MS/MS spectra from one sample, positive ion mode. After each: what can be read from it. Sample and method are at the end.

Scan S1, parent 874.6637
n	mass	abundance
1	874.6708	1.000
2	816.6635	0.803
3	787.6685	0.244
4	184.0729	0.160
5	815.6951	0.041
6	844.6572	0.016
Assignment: Likely formula C52H92NO7P ([M+H]+, ion C52H93NO7P+). Confidence 0.75. RT = 7.7 min.
Annotated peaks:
184.0729 = C5H15NO4P+
787.6685 = C50H92O4P+ (loss of C2HNO3)
816.6635 = C50H91NO5P+ (loss of C2H2O2)
874.6708 = precursor

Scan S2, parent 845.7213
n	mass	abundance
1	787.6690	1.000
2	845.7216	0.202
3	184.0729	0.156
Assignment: Tentative composition C48H97N2O9+. This scan alone may not settle the call. RT = 7.7 min

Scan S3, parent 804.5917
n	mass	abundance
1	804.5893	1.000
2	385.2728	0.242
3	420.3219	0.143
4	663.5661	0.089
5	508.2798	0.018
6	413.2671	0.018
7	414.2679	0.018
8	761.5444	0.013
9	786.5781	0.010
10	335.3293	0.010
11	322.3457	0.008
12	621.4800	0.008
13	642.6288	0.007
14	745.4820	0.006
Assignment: Probably PE O-42:7, C47H82NO7P, as [M+H]+. Confidence 0.74. RT = 7.8 min.
Annotated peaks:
335.3293 = C23H43O+
385.2728 = C25H37O3+
420.3219 = C22H47NO4P+
508.2798 = C27H43NO6P+
761.5444 = C45H78O7P+ (loss of C2H5N)
786.5781 = C47H81NO6P+ (loss of H2O)
804.5893 = precursor

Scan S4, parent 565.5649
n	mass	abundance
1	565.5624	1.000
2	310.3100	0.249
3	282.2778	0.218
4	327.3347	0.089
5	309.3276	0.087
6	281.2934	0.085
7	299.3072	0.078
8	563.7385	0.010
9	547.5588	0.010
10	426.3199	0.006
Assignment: [M+H]+ of C36H72N2O2; probably N-[2-(hexadecanoylamino)ethyl]octadecanamide, CCCCCCCCCCCCCCCCCC(=O)NCCNC(=O)CCCCCCCCCCCCCCC or a near isomer. Class: Fatty Acyls. Confidence 0.73. RT = 7.8 min.
Structure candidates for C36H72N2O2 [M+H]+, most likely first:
73% N-[2-(hexadecanoylamino)ethyl]octadecanamide, CCCCCCCCCCCCCCCCCC(=O)NCCNC(=O)CCCCCCCCCCCCCCC
27% other
Annotated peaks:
281.2934 = C18H37N2+
282.2778 = C18H36NO+
310.3100 = C20H40NO+
327.3347 = C20H43N2O+
565.5624 = precursor

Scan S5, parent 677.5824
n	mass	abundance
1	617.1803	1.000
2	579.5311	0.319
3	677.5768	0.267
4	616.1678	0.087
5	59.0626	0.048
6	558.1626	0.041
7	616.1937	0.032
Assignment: Ion formula C41H77N2O5+; adduct and structure open. This ion alone may not settle the call. Much of the strong signal is not assigned to this ion. RT = 7.8 min

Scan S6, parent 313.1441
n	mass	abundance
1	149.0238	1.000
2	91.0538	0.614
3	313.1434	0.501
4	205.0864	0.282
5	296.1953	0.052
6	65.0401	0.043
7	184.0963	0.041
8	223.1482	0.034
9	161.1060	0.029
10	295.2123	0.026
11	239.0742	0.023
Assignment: [M+H]+ of C19H20O4; probably Benzyl butyl phthalate, CCCCOC(=O)c1ccccc1C(=O)OCc1ccccc1 or a near isomer. Class: Benzene and substituted derivatives. Confidence 0.72. RT = 7.9 min.
Structure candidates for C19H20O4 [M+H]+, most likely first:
72% Benzyl butyl phthalate, CCCCOC(=O)c1ccccc1C(=O)OCc1ccccc1
28% other
Annotated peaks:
91.0538 = C7H7+
149.0238 = C8H5O3+
205.0864 = C12H13O3+
313.1434 = precursor

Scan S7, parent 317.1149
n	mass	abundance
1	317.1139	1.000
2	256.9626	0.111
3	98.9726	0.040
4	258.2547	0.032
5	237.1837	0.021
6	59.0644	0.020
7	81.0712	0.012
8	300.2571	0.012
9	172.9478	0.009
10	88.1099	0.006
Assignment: Tentative composition C16H22KO4+. This ion alone may not settle the call. RT = 7.9 min

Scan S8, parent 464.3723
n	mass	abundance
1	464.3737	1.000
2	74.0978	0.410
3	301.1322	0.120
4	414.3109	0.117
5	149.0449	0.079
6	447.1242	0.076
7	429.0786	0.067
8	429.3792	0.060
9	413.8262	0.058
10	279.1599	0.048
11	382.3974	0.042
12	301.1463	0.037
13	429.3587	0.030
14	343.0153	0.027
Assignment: Tentative composition C28H50NO4+. This scan alone may not settle the call. RT = 7.9 min

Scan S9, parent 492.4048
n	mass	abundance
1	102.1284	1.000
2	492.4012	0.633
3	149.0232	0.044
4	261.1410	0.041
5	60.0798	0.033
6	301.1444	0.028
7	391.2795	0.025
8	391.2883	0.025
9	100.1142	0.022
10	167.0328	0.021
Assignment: Tentative composition C30H54NO4+. Confidence 0.81. RT = 7.9 min.
Annotated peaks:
149.0232 = C8H5O3+
492.4012 = precursor

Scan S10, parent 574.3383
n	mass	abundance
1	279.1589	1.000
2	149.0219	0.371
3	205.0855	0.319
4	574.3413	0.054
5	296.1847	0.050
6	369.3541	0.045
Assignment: Tentative composition C32H48NO8+. This ion alone may not settle the call. Confidence 0.68. RT = 8.0 min.
Annotated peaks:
205.0855 = C12H13O3+
279.1589 = C16H23O4+
296.1847 = C16H26NO4+
574.3413 = precursor

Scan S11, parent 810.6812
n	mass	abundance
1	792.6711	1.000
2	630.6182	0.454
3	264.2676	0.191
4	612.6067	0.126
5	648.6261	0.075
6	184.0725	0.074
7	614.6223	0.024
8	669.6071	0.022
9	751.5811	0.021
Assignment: A weak lead: HexCer 42:2;O2, C48H91NO8, [M+H]+. Confidence 0.55. RT = 8.0 min.
Annotated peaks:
264.2676 = C18H34N+
612.6067 = C42H78NO+
630.6182 = C42H80NO2+
648.6261 = C42H82NO3+
792.6711 = C48H90NO7+ (loss of H2O)

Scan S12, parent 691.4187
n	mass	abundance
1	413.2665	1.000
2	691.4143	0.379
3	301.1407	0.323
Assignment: Tentative composition C40H60NaO8+. Confidence 0.55. RT = 8.0 min.
Annotated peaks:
301.1407 = C16H22NaO4+
691.4143 = precursor

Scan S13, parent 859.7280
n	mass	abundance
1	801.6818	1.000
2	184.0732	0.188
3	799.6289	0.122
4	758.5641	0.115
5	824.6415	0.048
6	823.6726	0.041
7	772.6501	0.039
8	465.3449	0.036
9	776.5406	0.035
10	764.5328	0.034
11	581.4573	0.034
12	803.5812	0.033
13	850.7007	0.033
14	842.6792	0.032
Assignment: Tentative composition C49H100N2O7P+. This scan alone may not settle the call. Confidence 0.72. RT = 8.1 min.
Annotated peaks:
184.0732 = C5H15NO4P+
801.6818 = C46H94N2O6P+ (loss of C3H6O)

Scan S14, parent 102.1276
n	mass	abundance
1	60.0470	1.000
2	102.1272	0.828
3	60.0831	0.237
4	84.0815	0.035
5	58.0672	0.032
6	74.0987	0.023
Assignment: Tentative composition C6H16N+. Much of the strong signal is not assigned to this ion. RT = 8.1 min

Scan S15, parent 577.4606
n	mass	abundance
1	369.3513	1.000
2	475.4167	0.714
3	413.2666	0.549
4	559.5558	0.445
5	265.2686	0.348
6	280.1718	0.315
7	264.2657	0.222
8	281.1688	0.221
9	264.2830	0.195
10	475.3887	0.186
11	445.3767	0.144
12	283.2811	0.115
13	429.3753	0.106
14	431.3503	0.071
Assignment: Tentative composition C39H61O3+. This scan alone may not settle the call. RT = 8.1 min

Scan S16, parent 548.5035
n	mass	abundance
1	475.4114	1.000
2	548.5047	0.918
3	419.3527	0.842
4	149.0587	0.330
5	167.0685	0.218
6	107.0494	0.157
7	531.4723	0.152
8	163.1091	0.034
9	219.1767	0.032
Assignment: [M+NH4]+ of C35H62O3; probably Irganox 1076, CCCCCCCCCCCCCCCCCCOC(=O)CCc1cc(C(C)(C)C)c(O)c(C(C)(C)C)c1 or a near isomer. Class: Fatty Acyls. Confidence 0.77. RT = 8.3 min.
Structure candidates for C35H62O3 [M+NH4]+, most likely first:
77% Irganox 1076, CCCCCCCCCCCCCCCCCCOC(=O)CCc1cc(C(C)(C)C)c(O)c(C(C)(C)C)c1
3% octadecyl 3-(2,3-ditert-butyl-4-hydroxyphenyl)propanoate, CCCCCCCCCCCCCCCCCCOC(=O)CCc1ccc(O)c(C(C)(C)C)c1C(C)(C)C
20% other
Annotated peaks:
107.0494 = C7H7O+
149.0587 = C9H9O2+
419.3527 = C27H47O3+
475.4114 = C31H55O3+ (loss of C4H11N)
548.5047 = precursor

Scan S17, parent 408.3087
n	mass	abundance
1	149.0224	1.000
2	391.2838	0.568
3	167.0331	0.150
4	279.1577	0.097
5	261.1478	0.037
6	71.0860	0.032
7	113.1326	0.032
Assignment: Likely formula C24H38O4 ([M+NH4]+, ion C24H42NO4+). Class: Benzene and substituted derivatives. Confidence 0.87. RT = 8.3 min.
Structure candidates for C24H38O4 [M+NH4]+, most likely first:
30% Bis(2-ethylhexyl) terephthalate, CCCCC(CC)COC(=O)c1ccc(C(=O)OCC(CC)CCCC)cc1
9% bis(2-ethylhexyl) benzene-1,3-dicarboxylate, CCCCC(CC)COC(=O)c1cccc(C(=O)OCC(CC)CCCC)c1
6% dioctyl benzene-1,4-dicarboxylate, CCCCCCCCOC(=O)c1ccc(C(=O)OCCCCCCCC)cc1
4% bis(6-methylheptyl) benzene-1,3-dicarboxylate, CC(C)CCCCCOC(=O)c1cccc(C(=O)OCCCCCC(C)C)c1
4% dioctyl benzene-1,3-dicarboxylate, CCCCCCCCOC(=O)c1cccc(C(=O)OCCCCCCCC)c1
47% other
Annotated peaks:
149.0224 = C8H5O3+
167.0331 = C8H7O4+
279.1577 = C16H23O4+
391.2838 = C24H39O4+ (loss of NH3)

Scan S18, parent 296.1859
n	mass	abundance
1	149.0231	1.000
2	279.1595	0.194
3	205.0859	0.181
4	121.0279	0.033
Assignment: [M+NH4]+ of C16H22O4; probably Dibutyl phthalate, CCCCOC(=O)c1ccccc1C(=O)OCCCC or a near isomer. Class: Benzene and substituted derivatives. Confidence 0.90. RT = 8.4 min.
Structure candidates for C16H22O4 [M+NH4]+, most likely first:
45% Dibutyl phthalate, CCCCOC(=O)c1ccccc1C(=O)OCCCC
3% Diisobutyl phthalate, CC(C)COC(=O)c1ccccc1C(=O)OCC(C)C
52% other
Annotated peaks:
149.0231 = C8H5O3+
279.1595 = C16H23O4+ (loss of NH3)

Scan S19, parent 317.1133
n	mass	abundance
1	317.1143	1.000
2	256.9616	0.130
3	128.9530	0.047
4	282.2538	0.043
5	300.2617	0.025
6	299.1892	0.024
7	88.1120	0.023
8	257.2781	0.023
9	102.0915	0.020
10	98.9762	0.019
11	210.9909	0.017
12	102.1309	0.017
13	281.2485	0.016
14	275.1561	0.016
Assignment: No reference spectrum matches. No formula scored well. By mass alone: 102.0915 C5H12NO+, 88.1120 C5H14N+. RT = 8.4 min

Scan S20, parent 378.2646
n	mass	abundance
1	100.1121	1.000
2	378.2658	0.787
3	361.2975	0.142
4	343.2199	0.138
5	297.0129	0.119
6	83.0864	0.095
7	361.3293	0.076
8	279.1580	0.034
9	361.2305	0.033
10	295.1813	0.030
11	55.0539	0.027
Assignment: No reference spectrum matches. Candidate ion formulas, none certain: C22H36NO4+ (score 0.30, explains 34%). By mass alone: 100.1121 C6H14N+. RT = 8.4 min

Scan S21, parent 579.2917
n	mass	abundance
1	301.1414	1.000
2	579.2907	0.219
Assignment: Tentative composition C32H44NaO8+. This scan alone may not settle the call. Confidence 0.86. RT = 8.4 min

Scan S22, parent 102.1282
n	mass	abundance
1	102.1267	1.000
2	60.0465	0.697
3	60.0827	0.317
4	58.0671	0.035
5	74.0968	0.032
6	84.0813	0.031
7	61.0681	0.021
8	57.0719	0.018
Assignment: Tentative composition C6H16N+. RT = 8.5 min

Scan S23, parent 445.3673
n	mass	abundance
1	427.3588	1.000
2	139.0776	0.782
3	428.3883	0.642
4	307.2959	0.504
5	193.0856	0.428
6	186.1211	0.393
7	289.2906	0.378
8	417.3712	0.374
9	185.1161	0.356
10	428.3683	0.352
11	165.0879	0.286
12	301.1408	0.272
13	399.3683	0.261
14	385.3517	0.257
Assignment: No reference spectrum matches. No formula scored well. Mass differences fit CO to 417.3712. RT = 8.5 min

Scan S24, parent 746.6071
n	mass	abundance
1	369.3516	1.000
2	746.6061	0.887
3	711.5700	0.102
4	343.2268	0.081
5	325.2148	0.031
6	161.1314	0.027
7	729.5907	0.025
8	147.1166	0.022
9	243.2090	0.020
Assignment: Probably CE 22:6;O2, C49H76O4, as [M+NH4]+. Confidence 0.82. RT = 8.6 min.
Annotated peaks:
343.2268 = C22H31O3+
369.3516 = C27H45+
711.5700 = C49H75O3+ (loss of H2O + NH3)
746.6061 = precursor

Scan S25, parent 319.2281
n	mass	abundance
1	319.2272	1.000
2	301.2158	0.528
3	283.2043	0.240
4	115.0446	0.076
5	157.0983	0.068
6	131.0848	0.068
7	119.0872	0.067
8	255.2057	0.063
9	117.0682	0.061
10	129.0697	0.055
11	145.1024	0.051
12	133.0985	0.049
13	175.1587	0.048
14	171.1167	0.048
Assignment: Ion formula C20H31O3+; adduct and structure open. This scan alone may not settle the call. Confidence 0.97. RT = 8.6 min.
Annotated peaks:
129.0697 = C10H9+
131.0848 = C10H11+
171.1167 = C13H15+
283.2043 = C20H27O+ (loss of 2 H2O)
301.2158 = C20H29O2+ (loss of H2O)
319.2272 = precursor

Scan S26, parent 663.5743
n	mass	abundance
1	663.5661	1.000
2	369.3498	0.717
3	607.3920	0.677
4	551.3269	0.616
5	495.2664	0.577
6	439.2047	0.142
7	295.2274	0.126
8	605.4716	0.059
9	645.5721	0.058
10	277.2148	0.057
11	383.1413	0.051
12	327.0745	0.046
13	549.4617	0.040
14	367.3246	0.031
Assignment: Likely formula C45H74O3 ([M+H]+, ion C45H75O3+). RT = 8.6 min

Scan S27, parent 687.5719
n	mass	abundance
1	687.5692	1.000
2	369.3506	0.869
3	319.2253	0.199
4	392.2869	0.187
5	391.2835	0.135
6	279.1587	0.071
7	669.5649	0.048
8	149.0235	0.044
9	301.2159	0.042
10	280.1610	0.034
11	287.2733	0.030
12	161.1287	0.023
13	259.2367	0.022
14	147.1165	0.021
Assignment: Likely formula C47H74O3 ([M+H]+, ion C47H75O3+). Class: Steroids and steroid derivatives. This scan alone may not settle the call. Confidence 0.83. RT = 8.6 min.
Annotated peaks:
149.0235 = C8H5O3+
301.2159 = C20H29O2+
319.2253 = C20H31O3+
369.3506 = C27H45+
687.5692 = precursor

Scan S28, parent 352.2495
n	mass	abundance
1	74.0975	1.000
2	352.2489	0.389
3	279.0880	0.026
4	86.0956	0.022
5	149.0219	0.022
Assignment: Tentative composition C20H34NO4+. This scan alone may not settle the call. RT = 8.7 min

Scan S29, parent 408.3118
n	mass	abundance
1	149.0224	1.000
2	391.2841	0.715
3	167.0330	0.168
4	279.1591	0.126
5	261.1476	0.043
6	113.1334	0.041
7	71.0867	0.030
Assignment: Likely formula C24H38O4 ([M+NH4]+, ion C24H42NO4+). Class: Benzene and substituted derivatives. Confidence 0.87. RT = 8.8 min.
Structure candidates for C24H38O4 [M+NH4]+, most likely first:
30% Bis(2-ethylhexyl) terephthalate, CCCCC(CC)COC(=O)c1ccc(C(=O)OCC(CC)CCCC)cc1
9% bis(2-ethylhexyl) benzene-1,3-dicarboxylate, CCCCC(CC)COC(=O)c1cccc(C(=O)OCC(CC)CCCC)c1
6% dioctyl benzene-1,4-dicarboxylate, CCCCCCCCOC(=O)c1ccc(C(=O)OCCCCCCCC)cc1
4% bis(6-methylheptyl) benzene-1,3-dicarboxylate, CC(C)CCCCCOC(=O)c1cccc(C(=O)OCCCCCC(C)C)c1
4% dioctyl benzene-1,3-dicarboxylate, CCCCCCCCOC(=O)c1cccc(C(=O)OCCCCCCCC)c1
47% other
Annotated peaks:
149.0224 = C8H5O3+
167.0330 = C8H7O4+
279.1591 = C16H23O4+
391.2841 = C24H39O4+ (loss of NH3)

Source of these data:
Organism or sample type: Mus musculus
Strain: C57BL/6
Material: plasma
Treatment: high-fat diet
Time: 16 weeks of age
Study: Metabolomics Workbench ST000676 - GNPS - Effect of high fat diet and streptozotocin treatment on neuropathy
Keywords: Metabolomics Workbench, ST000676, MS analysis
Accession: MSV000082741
